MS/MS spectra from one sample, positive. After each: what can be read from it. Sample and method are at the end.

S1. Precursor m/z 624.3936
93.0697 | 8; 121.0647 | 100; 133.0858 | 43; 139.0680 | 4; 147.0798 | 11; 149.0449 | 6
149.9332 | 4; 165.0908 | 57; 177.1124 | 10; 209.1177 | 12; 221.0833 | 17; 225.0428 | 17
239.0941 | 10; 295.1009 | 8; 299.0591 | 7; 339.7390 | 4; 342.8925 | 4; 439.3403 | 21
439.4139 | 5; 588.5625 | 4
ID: Candidate ion formulas, none certain: C30H58NO12+ (score 0.59, explains 83%); C34H60NO5P2+ (score 0.40, explains 89%). If C30H58NO12+: fragment formulas: 439.4139 C28H55O3+, 439.3403 C26H47O5+, 295.1009 C11H19O9+, 209.1177 C12H17O3+, 177.1124 C8H17O4+, 165.0908 C10H13O2+, 149.0449 C5H9O5+, 147.0798 C10H11O+, 133.0858 C6H13O3+, 121.0647 C8H9O+, 93.0697 C7H9+. Retention 4.9 min.

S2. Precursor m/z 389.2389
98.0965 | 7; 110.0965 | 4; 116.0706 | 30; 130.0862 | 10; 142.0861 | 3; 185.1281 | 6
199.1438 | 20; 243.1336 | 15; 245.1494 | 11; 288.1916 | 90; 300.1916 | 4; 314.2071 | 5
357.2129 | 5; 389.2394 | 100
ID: Candidate ion formulas, none certain: C17H33N4O6+ (score 0.28, explains 100%). Low-mass fragments fit 130.0862 C6H12NO2+, 116.0706 C5H10NO2+, 98.0965 C6H12N+. Retention 4.1 min.

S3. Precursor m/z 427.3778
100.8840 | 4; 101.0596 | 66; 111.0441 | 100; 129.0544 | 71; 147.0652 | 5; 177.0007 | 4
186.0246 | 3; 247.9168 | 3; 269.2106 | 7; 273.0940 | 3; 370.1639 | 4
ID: C26H51O4+; most likely C26H50O4 as [M+H]+. No structure assigned. Retention 5.5 min.
Chance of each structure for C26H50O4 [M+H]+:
- 0.21 bis(8-methylnonyl) hexanedioate, CC(C)CCCCCCCOC(=O)CCCCC(=O)OCCCCCCCC(C)C
- 0.08 didecyl hexanedioate, CCCCCCCCCCOC(=O)CCCCC(=O)OCCCCCCCCCC
- 0.03 bis(5-methyl-2-propan-2-ylhexyl) hexanedioate, CC(C)CCC(COC(=O)CCCCC(=O)OCC(CCC(C)C)C(C)C)C(C)C
- 0.68 none of these
Peaks:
- 101.0596 C5H9O2+
- 111.0441 C6H7O2+
- 129.0544 C6H9O3+
- 147.0652 C6H11O4+
- 269.2106 C16H29O3+ (C10H22O lost)

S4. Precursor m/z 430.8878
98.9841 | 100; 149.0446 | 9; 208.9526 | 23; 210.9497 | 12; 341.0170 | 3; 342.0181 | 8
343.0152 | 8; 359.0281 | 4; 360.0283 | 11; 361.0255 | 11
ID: Reads as inorganic or metal-containing ion. Retention 3.7 min.

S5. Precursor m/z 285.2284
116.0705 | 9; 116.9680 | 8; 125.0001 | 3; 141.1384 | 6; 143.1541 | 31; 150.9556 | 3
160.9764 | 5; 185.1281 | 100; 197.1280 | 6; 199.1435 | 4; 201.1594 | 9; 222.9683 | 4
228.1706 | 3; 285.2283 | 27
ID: Low-mass fragments fit 143.1541 C8H19N2+, 141.1384 C8H17N2+, 116.0705 C5H10NO2+. Retention 5.5 min.

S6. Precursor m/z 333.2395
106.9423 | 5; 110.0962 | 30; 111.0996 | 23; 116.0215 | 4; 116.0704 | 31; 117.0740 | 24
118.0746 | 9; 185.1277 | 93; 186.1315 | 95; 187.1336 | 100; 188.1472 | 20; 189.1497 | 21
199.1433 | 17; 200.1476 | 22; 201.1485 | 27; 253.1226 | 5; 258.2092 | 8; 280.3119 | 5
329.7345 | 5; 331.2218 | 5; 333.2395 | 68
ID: Low-mass fragments fit 116.0704 C5H10NO2+, 110.0962 C7H12N+. Retention 3.7 min.

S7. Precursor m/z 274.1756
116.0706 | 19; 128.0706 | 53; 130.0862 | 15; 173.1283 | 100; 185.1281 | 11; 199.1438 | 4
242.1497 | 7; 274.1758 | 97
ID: Ion formula probably C12H24N3O4+. Retention 3.8 min.
Peaks:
- 116.0706 C5H10NO2+ (C7H14N2O2 lost)
- 128.0706 C6H10NO2+ (C6H14N2O2 lost)
- 130.0862 C6H12NO2+ (C6H12N2O2 lost)
- 173.1283 C8H17N2O2+ (C4H7NO2 lost)
- 185.1281 C9H17N2O2+ (C3H7NO2 lost)
- 242.1497 C11H20N3O3+ (CH4O lost)
- 274.1758 precursor

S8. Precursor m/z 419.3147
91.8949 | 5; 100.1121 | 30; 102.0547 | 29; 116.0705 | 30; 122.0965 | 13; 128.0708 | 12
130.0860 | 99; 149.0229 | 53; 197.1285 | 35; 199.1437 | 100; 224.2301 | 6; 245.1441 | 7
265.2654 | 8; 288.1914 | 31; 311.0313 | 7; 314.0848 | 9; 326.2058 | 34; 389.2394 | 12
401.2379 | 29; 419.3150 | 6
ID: Low-mass fragments fit 128.0708 C6H10NO2+, 122.0965 C8H12N+, 116.0705 C5H10NO2+, 102.0547 C4H8NO2+, 100.1121 C6H14N+. Retention 4.0 min.

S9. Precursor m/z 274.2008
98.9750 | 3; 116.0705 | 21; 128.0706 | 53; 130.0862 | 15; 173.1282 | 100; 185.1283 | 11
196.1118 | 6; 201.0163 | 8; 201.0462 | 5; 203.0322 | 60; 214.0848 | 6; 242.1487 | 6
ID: Low-mass fragments fit 130.0862 C6H12NO2+, 128.0706 C6H10NO2+, 116.0705 C5H10NO2+. Retention 5.4 min.

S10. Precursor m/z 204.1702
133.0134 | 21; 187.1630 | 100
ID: The ion is C9H22N3O2+. A better scan would help confirm this. Some main peaks are unassigned, so the spectrum may be mixed. Retention 5.4 min.

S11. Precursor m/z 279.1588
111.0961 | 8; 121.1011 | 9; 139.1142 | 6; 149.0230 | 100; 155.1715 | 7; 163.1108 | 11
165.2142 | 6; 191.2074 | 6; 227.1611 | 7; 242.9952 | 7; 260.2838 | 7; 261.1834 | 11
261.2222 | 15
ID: C16H23O4+; most likely C16H22O4 as [M+H]+. No structure assigned. Retention 4.5 min.
Chance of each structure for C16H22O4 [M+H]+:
- 0.11 Dibutyl phthalate, CCCCOC(=O)c1ccccc1C(=O)OCCCC
- 0.03 Diisobutyl phthalate, CC(C)COC(=O)c1ccccc1C(=O)OCC(C)C
- 0.03 Octyl hydrogen phthalate, CCCCCCCCOC(=O)c1ccccc1C(=O)O
- 0.83 none of these
Peaks:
- 121.1011 C9H13+ (C7H10O4 lost)
- 149.0230 C8H5O3+ (C8H18O lost)
- 163.1108 C11H15O+ (C5H8O3 lost)

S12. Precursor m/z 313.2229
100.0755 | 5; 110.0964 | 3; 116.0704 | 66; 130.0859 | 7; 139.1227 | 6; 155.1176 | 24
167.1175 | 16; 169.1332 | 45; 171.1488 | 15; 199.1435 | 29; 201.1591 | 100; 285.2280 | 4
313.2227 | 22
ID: Candidate ion formulas, none certain: C15H29N4O3+ (score 0.44, explains 98%). Low-mass fragments fit 139.1227 C8H15N2+, 116.0704 C5H10NO2+, 100.0755 C5H10NO+. Retention 3.9 min.

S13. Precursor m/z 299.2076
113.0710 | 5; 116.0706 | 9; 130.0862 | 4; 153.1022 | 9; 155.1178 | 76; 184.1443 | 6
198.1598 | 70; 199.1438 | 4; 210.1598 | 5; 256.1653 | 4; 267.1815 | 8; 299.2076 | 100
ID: Candidate ion formulas, none certain: C14H27N4O3+ (score 0.74, explains 100%). The first would be C14H26N4O3 as [M+H]+. If C14H27N4O3+: peaks explained: 267.1815 C13H23N4O2+, 256.1653 C12H22N3O3+, 210.1598 C11H20N3O+, 199.1438 C10H19N2O2+, 198.1598 C10H20N3O+, 184.1443 C9H18N3O+, 155.1178 C8H15N2O+, 153.1022 C8H13N2O+, 130.0862 C6H12NO2+, 116.0706 C5H10NO2+, 113.0710 C5H9N2O+. Precursor loses CH4O to 267.1815. Retention 3.8 min.

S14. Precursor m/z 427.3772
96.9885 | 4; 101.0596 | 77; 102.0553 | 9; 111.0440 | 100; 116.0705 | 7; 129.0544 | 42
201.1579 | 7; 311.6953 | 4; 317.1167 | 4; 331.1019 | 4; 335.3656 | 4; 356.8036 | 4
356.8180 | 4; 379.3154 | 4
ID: C26H51O4+; most likely C26H50O4 as [M+H]+. No structure assigned. Retention 4.5 min.
Chance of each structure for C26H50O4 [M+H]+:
- 0.21 bis(8-methylnonyl) hexanedioate, CC(C)CCCCCCCOC(=O)CCCCC(=O)OCCCCCCCC(C)C
- 0.08 didecyl hexanedioate, CCCCCCCCCCOC(=O)CCCCC(=O)OCCCCCCCCCC
- 0.03 bis(5-methyl-2-propan-2-ylhexyl) hexanedioate, CC(C)CCC(COC(=O)CCCCC(=O)OCC(CCC(C)C)C(C)C)C(C)C
- 0.68 none of these
Peaks:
- 101.0596 C5H9O2+
- 111.0440 C6H7O2+
- 129.0544 C6H9O3+

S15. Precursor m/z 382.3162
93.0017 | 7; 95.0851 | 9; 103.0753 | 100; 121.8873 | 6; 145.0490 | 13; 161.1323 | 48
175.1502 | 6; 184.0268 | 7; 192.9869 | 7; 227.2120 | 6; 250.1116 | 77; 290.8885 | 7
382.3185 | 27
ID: Low-mass fragments fit 161.1323 C12H17+, 103.0753 C5H11O2+, 95.0851 C7H11+. Retention 5.3 min.

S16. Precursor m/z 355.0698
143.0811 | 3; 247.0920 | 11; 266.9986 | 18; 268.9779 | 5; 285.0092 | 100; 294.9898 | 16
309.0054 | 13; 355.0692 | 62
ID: Reads as siloxane background ion. Retention 3.6 min.

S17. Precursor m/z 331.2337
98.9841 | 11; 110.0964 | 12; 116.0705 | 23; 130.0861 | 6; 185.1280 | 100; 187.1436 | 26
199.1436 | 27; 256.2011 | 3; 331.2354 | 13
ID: Candidate ion formulas, none certain: C15H31N4O4+ (score 0.19, explains 91%). Low-mass fragments fit 130.0861 C6H12NO2+, 116.0705 C5H10NO2+, 110.0964 C7H12N+. Retention 6.0 min.

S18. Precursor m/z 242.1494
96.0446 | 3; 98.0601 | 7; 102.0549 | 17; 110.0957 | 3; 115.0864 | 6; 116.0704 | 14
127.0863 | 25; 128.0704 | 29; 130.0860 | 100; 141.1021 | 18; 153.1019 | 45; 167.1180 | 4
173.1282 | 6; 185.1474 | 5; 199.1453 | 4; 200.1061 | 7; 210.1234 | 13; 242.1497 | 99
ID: Candidate ion formulas, none certain: C11H20N3O3+ (score 0.63, explains 86%). The first would be C11H19N3O3 as [M+H]+. If C11H20N3O3+: assigned ions: 210.1234 C10H16N3O2+, 173.1282 C8H17N2O2+, 153.1019 C8H13N2O+, 141.1021 C7H13N2O+, 130.0860 C6H12NO2+, 128.0704 C6H10NO2+, 127.0863 C6H11N2O+, 116.0704 C5H10NO2+, 115.0864 C5H11N2O+, 102.0549 C4H8NO2+, 98.0601 C5H8NO+. Precursor loses CH4O to 210.1234. Retention 4.2 min.

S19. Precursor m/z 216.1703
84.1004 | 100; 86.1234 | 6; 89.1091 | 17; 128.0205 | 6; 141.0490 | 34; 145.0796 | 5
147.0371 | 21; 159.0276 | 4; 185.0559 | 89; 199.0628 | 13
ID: The ion is C10H22N3O2+. A better scan would help confirm this. Some main peaks are unassigned, so the spectrum may be mixed. Retention 3.7 min.

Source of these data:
Source: Mus musculus
Acquired on: LTQ Orbitrap Velos Pro
Sample metadata: material: lung; time: 1 days; method: lipidomics LC-MS/MS positive mode, LTQ Orbitrap Velos Pro
Study: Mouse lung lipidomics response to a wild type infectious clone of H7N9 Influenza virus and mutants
